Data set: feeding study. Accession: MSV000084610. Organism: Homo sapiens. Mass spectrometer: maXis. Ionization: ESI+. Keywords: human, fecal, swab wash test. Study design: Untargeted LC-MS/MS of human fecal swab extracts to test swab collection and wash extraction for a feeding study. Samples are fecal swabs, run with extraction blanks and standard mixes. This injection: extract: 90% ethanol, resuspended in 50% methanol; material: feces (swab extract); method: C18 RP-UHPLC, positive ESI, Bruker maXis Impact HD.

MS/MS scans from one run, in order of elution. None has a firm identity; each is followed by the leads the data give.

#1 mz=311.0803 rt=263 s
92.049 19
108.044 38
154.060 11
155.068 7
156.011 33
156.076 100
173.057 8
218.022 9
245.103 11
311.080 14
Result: Likely Sulfadimethoxine, COc1cc(NS(=O)(=O)c2ccc(N)cc2)nc(OC)n1 (C12H14N4O4S, [M+H]+). Likely class: Benzene and substituted derivatives. Estimated probability 0.79.
Chance of each structure for C12H14N4O4S [M+H]+: Sulfadimethoxine, COc1cc(NS(=O)(=O)c2ccc(N)cc2)nc(OC)n1, p=79% | sulphamoprine, COc1cc(OC)nc(NS(=O)(=O)c2ccc(N)cc2)n1, p=9% | Sulfadoxine, COc1ncnc(NS(=O)(=O)c2ccc(N)cc2)c1OC, p=5% | something else, p=7%
Peaks: 311.080: C12H15N4O4S+ (precursor) | 245.103: C12H13N4O2+ (loss of H2O2S) | 218.022: C6H8N3O4S+ (loss of C6H7N) | 173.057: C6H9N2O4+ | 156.076: C6H10N3O2+ | 156.011: C6H6NO2S+ | 154.060: C6H8N3O2+ | 108.044: C6H6NO+ | 92.049: C6H6N+

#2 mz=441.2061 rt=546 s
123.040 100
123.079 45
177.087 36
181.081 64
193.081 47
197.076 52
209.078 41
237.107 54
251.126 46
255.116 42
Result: Not annotated.

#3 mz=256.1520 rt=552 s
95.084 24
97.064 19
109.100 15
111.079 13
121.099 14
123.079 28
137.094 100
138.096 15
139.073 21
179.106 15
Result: The ion is C13H22NO4+. Much of the strong signal is not assigned to this ion.

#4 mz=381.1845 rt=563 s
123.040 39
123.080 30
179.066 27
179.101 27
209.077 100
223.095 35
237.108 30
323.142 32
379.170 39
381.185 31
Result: C18H30NaO7+; most likely C18H30O7 as [M+Na]+. No structure assigned. This scan alone may not settle the call. Estimated probability 0.72.

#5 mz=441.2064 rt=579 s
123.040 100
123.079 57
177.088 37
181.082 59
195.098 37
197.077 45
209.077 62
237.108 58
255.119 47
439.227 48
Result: C20H34NaO9+; most likely C20H34O9 as [M+Na]+. No structure assigned. This scan alone may not settle the call. Estimated probability 0.72.

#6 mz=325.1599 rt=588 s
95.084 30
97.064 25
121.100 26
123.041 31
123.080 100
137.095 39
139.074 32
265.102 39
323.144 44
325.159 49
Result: Tentative formulas, best first: C12H25N2O8+ (87% of fragment height).

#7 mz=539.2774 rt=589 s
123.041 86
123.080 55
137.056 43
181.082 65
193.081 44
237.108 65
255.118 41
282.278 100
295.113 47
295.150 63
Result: Tentative formulas, best first: C27H43N2O7S+ (96% of fragment height).

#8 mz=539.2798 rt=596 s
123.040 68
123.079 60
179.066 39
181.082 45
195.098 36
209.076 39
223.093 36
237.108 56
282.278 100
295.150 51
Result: Tentative formulas, best first: C27H43N2O7S+ (92% of fragment height).

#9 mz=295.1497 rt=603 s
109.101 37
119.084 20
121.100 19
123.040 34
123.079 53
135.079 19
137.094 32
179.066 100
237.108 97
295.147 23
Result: Ion formula probably C14H24NaO5+. This scan alone may not settle the call. Estimated probability 0.59.
Peaks: 109.101: C8H13+

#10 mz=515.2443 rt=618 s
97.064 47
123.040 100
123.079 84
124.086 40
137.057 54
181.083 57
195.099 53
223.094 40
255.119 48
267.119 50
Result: Ion formula probably C21H35N6O9+. The call may need more than this one scan. Estimated probability 0.58.
Peaks: 124.086: C6H10N3+ | 97.064: C6H9O+

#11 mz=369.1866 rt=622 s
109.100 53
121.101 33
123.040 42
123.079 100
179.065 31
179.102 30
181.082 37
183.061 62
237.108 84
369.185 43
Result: Ion formula probably C17H30NaO7+. This scan alone may not settle the call. Estimated probability 0.61.

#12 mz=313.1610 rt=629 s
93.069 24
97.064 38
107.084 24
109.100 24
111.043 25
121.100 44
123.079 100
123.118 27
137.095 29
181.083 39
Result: Ion formula probably C14H26NaO6+. Another ion of the same compound would help confirm this. Estimated probability 0.61.
Peaks: 123.118: C9H15+

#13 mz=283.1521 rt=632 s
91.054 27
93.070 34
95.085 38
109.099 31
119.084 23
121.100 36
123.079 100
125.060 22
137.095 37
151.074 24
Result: Likely artemisinin, CC1CCC2C(C)C(=O)OC3OC4(C)CCC1C32OO4 (C15H22O5, [M+H]+). Estimated probability 0.71.
Chance of each structure for C15H22O5 [M+H]+: artemisinin, CC1CCC2C(C)C(=O)OC3OC4(C)CCC1C32OO4, p=71% | CC1CCC2CC(=O)OC3(C)OC4(C)CCC1C23OO4, p=5% | CC1CCC23OOC(C)(O2)C2OC3(C1)C(C)C(=O)C2C, p=4% | CC1COC2OC3(C)CCC4C(C)C(=O)CC1C24OO3, p=3% | something else, p=17%
Peaks: 151.074: C9H11O2+ | 125.060: C7H9O2+ | 119.084: C9H11+ | 95.085: C7H11+ | 93.070: C7H9+ | 91.054: C7H7+

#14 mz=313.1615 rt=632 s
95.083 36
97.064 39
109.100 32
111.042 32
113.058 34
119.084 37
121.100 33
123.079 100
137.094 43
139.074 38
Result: Ion formula probably C14H26NaO6+. Another ion of the same compound would help confirm this. Estimated probability 0.56.

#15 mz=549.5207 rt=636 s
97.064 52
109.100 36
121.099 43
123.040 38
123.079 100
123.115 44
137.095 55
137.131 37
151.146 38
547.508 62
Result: No confident match or formula.

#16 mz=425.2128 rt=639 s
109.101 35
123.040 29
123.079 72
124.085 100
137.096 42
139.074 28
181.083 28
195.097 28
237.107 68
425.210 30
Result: Ion formula probably C20H34NaO8+. This scan alone may not settle the call. Estimated probability 0.59.
Peaks: 425.210: C20H34NaO8+ (precursor) | 109.101: C8H13+

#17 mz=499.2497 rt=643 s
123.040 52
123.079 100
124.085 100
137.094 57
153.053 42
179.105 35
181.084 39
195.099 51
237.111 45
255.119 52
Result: Ion formula probably C23H40NaO10+. Estimated probability 0.56.

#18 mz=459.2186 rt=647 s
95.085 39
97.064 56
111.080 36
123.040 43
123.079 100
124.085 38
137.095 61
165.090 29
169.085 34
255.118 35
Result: Tentative formulas, best first: C17H35N2O12+ (91% of fragment height); C20H36NaO10+ (100% of fragment height).

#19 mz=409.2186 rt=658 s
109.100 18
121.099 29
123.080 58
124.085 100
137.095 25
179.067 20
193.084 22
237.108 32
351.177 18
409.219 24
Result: Ion formula probably C20H34NaO7+. The call may need more than this one scan. Estimated probability 0.57.

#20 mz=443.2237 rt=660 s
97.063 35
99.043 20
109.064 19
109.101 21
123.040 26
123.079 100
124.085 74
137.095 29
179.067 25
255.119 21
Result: Tentative formulas, best first: C20H36NaO9+ (100% of fragment height).

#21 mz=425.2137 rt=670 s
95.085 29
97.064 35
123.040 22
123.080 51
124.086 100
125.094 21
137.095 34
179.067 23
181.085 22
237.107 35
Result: Ion formula probably C20H34NaO8+. The call may need more than this one scan. Estimated probability 0.68.
Peaks: 125.094: C6H14NaO+

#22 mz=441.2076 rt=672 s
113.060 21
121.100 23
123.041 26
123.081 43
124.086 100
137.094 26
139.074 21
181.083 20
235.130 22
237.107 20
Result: Tentative formulas, best first: C20H34NaO9+ (95% of fragment height).

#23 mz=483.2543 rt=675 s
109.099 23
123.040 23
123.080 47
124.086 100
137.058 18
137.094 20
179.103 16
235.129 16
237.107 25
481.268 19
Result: Tentative formulas, best first: C23H40NaO9+ (87% of fragment height).

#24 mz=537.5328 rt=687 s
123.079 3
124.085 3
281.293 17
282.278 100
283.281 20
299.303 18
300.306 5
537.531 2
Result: [M+H]+ of C34H68N2O2; a weak lead is N-[2-(hexadecanoylamino)ethyl]hexadecanamide, CCCCCCCCCCCCCCCC(=O)NCCNC(=O)CCCCCCCCCCCCCCC or something close to it. Likely class: Fatty Acyls. Estimated probability 0.68.
Chance of each structure for C34H68N2O2 [M+H]+: N-[2-(hexadecanoylamino)ethyl]hexadecanamide, CCCCCCCCCCCCCCCC(=O)NCCNC(=O)CCCCCCCCCCCCCCC, p=68% | something else, p=32%
Peaks: 537.531: C34H69N2O2+ (precursor) | 299.303: C18H39N2O+ | 282.278: C18H36NO+ | 281.293: C18H37N2+

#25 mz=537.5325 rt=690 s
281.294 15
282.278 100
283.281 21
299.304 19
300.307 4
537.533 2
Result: [M+H]+ of C34H68N2O2; a weak lead is N-[2-(hexadecanoylamino)ethyl]hexadecanamide, CCCCCCCCCCCCCCCC(=O)NCCNC(=O)CCCCCCCCCCCCCCC or something close to it. Likely class: Fatty Acyls. Estimated probability 0.68.
Chance of each structure for C34H68N2O2 [M+H]+: N-[2-(hexadecanoylamino)ethyl]hexadecanamide, CCCCCCCCCCCCCCCC(=O)NCCNC(=O)CCCCCCCCCCCCCCC, p=68% | something else, p=32%
Peaks: 537.533: C34H69N2O2+ (precursor) | 299.304: C18H39N2O+ | 282.278: C18H36NO+ | 281.294: C18H37N2+

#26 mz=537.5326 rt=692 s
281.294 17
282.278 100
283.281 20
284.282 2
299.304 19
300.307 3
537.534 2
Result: [M+H]+ of C34H68N2O2; a weak lead is N-[2-(hexadecanoylamino)ethyl]hexadecanamide, CCCCCCCCCCCCCCCC(=O)NCCNC(=O)CCCCCCCCCCCCCCC or something close to it. Likely class: Fatty Acyls. Estimated probability 0.68.
Chance of each structure for C34H68N2O2 [M+H]+: N-[2-(hexadecanoylamino)ethyl]hexadecanamide, CCCCCCCCCCCCCCCC(=O)NCCNC(=O)CCCCCCCCCCCCCCC, p=68% | something else, p=32%
Peaks: 537.534: C34H69N2O2+ (precursor) | 299.304: C18H39N2O+ | 282.278: C18H36NO+ | 281.294: C18H37N2+

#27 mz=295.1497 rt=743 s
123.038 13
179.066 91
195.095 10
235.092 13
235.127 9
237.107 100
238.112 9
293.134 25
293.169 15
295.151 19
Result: Ion formula probably C14H24NaO5+. Estimated probability 0.80.
Chance of each structure for C14H24O5 [M+Na]+: 1,2-bis[(4S)-2,2-dimethyl-1,3-dioxolan-4-yl]but-3-en-2-ol, C=CC(O)(CC1COC(C)(C)O1)C1COC(C)(C)O1, p=16% | something else, p=84%
Peaks: 235.092: C11H16NaO4+ (loss of C3H8O)

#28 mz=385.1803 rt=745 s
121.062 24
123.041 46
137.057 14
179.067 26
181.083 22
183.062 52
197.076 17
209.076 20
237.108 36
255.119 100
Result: Ion formula probably C17H30NaO8+. Estimated probability 0.60.

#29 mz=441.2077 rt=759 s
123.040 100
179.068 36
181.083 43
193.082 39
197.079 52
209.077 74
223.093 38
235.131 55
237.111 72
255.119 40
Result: C20H34NaO9+; most likely C20H34O9 as [M+Na]+. No structure assigned. This scan alone may not settle the call. Estimated probability 0.79.

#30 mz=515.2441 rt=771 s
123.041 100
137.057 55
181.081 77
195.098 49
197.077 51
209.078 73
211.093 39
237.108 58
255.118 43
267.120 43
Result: Not annotated.

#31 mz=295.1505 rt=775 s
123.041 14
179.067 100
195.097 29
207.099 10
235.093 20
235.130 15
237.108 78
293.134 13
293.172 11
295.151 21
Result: Ion formula probably C14H24NaO5+. Estimated probability 0.80.
Chance of each structure for C14H24O5 [M+Na]+: 1,2-bis[(4S)-2,2-dimethyl-1,3-dioxolan-4-yl]but-3-en-2-ol, C=CC(O)(CC1COC(C)(C)O1)C1COC(C)(C)O1, p=16% | something else, p=84%
Peaks: 235.093: C11H16NaO4+ (loss of C3H8O) | 207.099: C10H16NaO3+ (loss of C4H8O2)

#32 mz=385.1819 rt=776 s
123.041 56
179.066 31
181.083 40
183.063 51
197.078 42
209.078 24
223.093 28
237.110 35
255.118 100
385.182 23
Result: Ion formula probably C17H30NaO8+. Estimated probability 0.60.

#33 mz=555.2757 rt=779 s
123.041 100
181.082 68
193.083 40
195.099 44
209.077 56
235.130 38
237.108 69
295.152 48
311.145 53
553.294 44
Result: Tentative formulas, best first: C26H44NaO11+ (95% of fragment height).

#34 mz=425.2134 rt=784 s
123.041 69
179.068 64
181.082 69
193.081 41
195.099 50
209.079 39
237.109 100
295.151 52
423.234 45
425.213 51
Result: C20H34NaO8+; most likely C20H34O8 as [M+Na]+. No structure assigned. Estimated probability 0.89.
